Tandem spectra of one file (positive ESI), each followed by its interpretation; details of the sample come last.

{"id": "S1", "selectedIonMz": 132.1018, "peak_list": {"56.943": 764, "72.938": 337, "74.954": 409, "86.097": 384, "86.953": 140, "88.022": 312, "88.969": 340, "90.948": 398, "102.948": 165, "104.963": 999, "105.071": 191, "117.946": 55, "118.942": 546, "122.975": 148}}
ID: Ion formula C6H14NO2+; adduct and structure open. Some main peaks are unassigned, so the spectrum may be mixed. It comes off at 3.5 min. CE 30.

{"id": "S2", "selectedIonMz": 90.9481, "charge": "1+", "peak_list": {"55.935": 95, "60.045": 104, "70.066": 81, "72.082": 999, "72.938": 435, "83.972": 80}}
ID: Neutral losses: H2O to 72.938. It comes off at 3.5 min. CE 30.

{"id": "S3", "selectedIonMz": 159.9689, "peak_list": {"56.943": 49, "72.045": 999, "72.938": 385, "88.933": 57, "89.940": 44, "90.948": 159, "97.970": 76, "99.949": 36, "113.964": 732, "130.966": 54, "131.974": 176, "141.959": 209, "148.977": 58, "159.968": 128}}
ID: Likely inorganic or metal-containing ion. Confidence 0.80. It comes off at 3.5 min. CE 30.

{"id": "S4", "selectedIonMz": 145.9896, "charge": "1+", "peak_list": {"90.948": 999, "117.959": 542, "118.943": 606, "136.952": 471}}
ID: Likely inorganic or metal-containing ion. Confidence 0.80. It comes off at 3.6 min. CE 30.

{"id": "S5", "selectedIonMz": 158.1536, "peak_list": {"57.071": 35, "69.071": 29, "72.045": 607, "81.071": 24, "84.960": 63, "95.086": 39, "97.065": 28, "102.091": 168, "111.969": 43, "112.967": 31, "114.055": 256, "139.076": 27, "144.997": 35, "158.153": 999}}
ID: Ion C9H20NO+, likely [M+H]+ of C9H19NO; structure open. Confidence 0.88. It comes off at 3.6 min. CE 30.
Assigned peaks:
  57.071 C4H9+ (loss of C5H11NO)
  69.071 C5H9+ (loss of C4H11NO)
  72.045 C3H6NO+ (loss of C6H14)
  95.086 C7H11+ (loss of C2H9NO)
  102.091 C5H12NO+ (loss of C4H8)
  158.153 precursor

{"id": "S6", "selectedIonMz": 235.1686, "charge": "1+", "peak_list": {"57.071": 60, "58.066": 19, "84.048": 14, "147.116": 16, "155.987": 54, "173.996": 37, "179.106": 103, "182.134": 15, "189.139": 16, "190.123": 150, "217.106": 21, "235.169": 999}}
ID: Ion formula probably C15H23O2+. It comes off at 3.6 min. CE 30.

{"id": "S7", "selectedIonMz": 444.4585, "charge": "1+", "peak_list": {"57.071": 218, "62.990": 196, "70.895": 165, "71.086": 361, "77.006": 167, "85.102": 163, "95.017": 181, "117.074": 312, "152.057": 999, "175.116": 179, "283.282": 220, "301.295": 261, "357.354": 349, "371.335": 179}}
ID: Fragments with one fitting formula: 85.102 C6H13+, 71.086 C5H11+. It comes off at 3.6 min. CE 30.

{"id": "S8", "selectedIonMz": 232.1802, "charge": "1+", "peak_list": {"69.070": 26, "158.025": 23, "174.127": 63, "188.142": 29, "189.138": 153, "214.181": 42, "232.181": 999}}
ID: Ion formula probably C14H22N3+. A better scan would help confirm this. It comes off at 3.6 min. CE 30.

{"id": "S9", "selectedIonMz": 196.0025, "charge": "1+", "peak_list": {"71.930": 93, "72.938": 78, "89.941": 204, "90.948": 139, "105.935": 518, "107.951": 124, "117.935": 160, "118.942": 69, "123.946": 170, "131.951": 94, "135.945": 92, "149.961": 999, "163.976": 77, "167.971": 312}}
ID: Likely inorganic or metal-containing ion. Confidence 0.80. It comes off at 3.6 min. CE 30.

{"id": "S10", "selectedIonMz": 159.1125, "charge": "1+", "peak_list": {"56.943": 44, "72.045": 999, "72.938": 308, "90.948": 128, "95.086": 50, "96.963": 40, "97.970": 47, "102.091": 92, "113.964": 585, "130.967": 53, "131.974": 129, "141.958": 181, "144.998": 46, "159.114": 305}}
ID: Ion C7H15N2O2+, likely [M+H]+ of C7H14N2O2; structure open. It comes off at 3.6 min. CE 30.

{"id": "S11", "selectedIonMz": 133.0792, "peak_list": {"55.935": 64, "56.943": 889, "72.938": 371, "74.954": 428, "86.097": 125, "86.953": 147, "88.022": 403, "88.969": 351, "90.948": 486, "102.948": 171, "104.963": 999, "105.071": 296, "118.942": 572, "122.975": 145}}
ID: Ion formula probably C5H13N2S+. Some main peaks are unassigned, so the spectrum may be mixed. The spectrum may be mixed. It comes off at 3.6 min. CE 30.

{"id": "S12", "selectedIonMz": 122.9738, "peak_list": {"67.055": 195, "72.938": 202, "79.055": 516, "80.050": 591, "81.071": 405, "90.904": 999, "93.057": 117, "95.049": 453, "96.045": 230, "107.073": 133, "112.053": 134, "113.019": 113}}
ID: Unknown. It comes off at 3.6 min. CE 30.

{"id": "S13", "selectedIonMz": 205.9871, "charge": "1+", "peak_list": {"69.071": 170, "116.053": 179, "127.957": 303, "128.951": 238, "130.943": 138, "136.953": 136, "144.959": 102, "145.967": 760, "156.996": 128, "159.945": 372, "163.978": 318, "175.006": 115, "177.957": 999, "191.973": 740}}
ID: Likely inorganic or metal-containing ion. Confidence 0.80. It comes off at 3.6 min. CE 30.

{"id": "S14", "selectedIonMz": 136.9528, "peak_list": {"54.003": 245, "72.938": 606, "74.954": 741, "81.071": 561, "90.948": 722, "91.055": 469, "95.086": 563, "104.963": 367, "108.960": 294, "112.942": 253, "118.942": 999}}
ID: Likely inorganic or metal-containing ion. Confidence 0.80. It comes off at 3.6 min. CE 30.

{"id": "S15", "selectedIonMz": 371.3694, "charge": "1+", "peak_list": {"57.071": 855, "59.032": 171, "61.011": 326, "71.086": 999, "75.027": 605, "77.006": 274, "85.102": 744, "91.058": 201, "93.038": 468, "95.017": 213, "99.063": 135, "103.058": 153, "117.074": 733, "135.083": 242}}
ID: Fragments with one fitting formula: 85.102 C6H13+, 71.086 C5H11+. It comes off at 3.6 min. CE 30.

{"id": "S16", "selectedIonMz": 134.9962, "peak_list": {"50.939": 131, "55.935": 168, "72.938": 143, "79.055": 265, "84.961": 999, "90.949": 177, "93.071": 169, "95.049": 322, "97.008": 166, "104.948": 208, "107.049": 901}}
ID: Not annotated. It comes off at 3.6 min. CE 30.

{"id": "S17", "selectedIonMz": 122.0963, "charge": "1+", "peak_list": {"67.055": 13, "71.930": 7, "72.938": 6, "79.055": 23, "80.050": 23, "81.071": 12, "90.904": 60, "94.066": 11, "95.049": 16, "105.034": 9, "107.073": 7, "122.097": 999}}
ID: Ion formula C8H12N+; adduct and structure open. It comes off at 3.6 min. CE 30.

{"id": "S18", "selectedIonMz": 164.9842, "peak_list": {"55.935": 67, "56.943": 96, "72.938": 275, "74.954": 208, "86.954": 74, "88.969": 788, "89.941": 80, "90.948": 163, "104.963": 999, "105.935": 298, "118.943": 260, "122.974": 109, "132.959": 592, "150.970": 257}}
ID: Likely inorganic or metal-containing ion. Confidence 0.80. It comes off at 3.6 min. CE 30.

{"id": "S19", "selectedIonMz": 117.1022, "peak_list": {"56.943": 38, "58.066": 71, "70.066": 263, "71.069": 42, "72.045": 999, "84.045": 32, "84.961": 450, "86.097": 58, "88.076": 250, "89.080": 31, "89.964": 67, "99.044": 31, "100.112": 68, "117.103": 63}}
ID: Ion C5H13N2O+, likely [M+H]+ of C5H12N2O; structure open. Confidence 0.89. The spectrum may be mixed. It comes off at 3.6 min. CE 30.
Chance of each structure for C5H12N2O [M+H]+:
  Tetramethylurea, CN(C)C(=O)N(C)C, p=0.33
  3-amino-N,N-dimethylpropanamide, CN(C)C(=O)CCN, p=0.03
  something else, p=0.64
Assigned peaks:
  58.066 C3H8N+ (loss of C2H5NO)
  70.066 C4H8N+ (loss of CH5NO)
  72.045 C3H6NO+ (loss of C2H7N)
  88.076 C4H10NO+ (loss of CH3N)
  117.103 precursor

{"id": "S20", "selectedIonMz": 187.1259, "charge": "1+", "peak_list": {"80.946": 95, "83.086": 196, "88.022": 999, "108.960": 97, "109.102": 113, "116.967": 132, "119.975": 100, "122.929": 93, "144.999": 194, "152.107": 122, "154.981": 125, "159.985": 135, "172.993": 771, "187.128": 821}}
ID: Ion C9H19N2S+, likely [M+H]+ of C9H18N2S; structure open. It comes off at 3.6 min. CE 30.

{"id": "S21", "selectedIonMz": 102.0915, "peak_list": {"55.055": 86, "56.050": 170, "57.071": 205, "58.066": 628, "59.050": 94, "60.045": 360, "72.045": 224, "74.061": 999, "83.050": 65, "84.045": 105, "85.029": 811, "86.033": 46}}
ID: Ion formula probably C5H12NO+. Confidence 0.87. It comes off at 3.6 min. CE 30.
Assigned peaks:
  55.055 C4H7+ (loss of CH5NO)
  56.050 C3H6N+ (loss of C2H6O)
  57.071 C4H9+ (loss of CH3NO)
  58.066 C3H8N+ (loss of C2H4O)
  59.050 C3H7O+ (loss of C2H5N)
  60.045 C2H6NO+ (loss of C3H6)
  72.045 C3H6NO+ (loss of C2H6)
  74.061 C3H8NO+ (loss of C2H4)

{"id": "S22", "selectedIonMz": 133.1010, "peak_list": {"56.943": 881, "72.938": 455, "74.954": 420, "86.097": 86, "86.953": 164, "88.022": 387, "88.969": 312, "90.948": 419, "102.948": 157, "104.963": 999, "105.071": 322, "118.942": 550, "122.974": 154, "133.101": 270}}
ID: Likely inorganic or metal-containing ion. Confidence 0.80. It comes off at 3.6 min. CE 30.

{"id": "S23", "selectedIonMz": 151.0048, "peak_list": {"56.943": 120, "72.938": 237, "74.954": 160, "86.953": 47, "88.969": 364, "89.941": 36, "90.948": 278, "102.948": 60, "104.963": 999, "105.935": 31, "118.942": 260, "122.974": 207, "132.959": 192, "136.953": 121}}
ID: Likely inorganic or metal-containing ion. Confidence 0.80. It comes off at 3.6 min. CE 30.

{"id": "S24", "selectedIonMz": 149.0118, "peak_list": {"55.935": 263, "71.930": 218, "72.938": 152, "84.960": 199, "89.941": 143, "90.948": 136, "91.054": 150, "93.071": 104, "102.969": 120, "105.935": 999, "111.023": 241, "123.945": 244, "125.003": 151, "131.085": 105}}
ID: Likely inorganic or metal-containing ion. Confidence 0.80. It comes off at 3.6 min. CE 30.

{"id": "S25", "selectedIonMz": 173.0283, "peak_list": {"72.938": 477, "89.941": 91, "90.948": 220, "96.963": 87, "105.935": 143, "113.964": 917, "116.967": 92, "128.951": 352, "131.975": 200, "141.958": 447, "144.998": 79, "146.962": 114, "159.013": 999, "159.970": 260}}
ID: Likely inorganic or metal-containing ion. Confidence 0.80. It comes off at 3.6 min. CE 30.

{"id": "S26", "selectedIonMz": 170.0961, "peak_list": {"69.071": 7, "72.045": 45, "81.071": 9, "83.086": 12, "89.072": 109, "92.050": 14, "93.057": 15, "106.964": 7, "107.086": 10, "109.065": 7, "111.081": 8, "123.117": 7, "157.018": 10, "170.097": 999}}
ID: Ion formula C12H12N+; adduct and structure open. It comes off at 3.7 min. CE 30.

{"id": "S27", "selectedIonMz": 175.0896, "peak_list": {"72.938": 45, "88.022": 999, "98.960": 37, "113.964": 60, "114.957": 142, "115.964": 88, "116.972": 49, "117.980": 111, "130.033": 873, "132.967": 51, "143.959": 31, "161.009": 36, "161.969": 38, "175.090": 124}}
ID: Ion C7H15N2OS+, likely [M+H]+ of C7H14N2OS; structure open. Confidence 0.88. It comes off at 3.7 min. CE 30.
Chance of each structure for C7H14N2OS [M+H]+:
  N,N-dimethylmorpholine-4-carbothioamide, CN(C)C(=S)N1CCOCC1, p=0.36
  something else, p=0.64
Assigned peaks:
  88.022 C3H6NS+ (loss of C4H9NO)
  130.033 C5H8NOS+ (loss of C2H7N)
  175.090 precursor

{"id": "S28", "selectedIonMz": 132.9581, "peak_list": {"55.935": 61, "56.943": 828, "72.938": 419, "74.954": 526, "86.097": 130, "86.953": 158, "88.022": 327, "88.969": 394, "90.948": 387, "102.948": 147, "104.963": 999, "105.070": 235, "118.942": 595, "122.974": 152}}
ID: Likely inorganic or metal-containing ion. Confidence 0.80. It comes off at 3.7 min. CE 30.

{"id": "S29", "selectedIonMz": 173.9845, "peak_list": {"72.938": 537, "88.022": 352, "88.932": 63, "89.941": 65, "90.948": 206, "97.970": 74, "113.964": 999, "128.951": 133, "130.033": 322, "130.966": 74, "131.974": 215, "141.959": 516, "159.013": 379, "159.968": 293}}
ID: Likely inorganic or metal-containing ion. Confidence 0.80. It comes off at 3.7 min. CE 30.

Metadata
Species: Homo sapiens
Instrument: Agilent 6545 QTOF
Preparation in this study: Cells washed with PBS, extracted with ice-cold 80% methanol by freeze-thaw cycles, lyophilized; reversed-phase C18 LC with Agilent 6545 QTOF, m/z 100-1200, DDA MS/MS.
Sample: genotype: KDM2B knockdown (shKDM2B); strain: MDA-MB-231; extract: 80% methanol; material: breast cancer cells; chromatography: Reversed phase; Agilent InfityLab Poroshell 120 SB-C18 (100 x 2.1mm, 2.7um)
Data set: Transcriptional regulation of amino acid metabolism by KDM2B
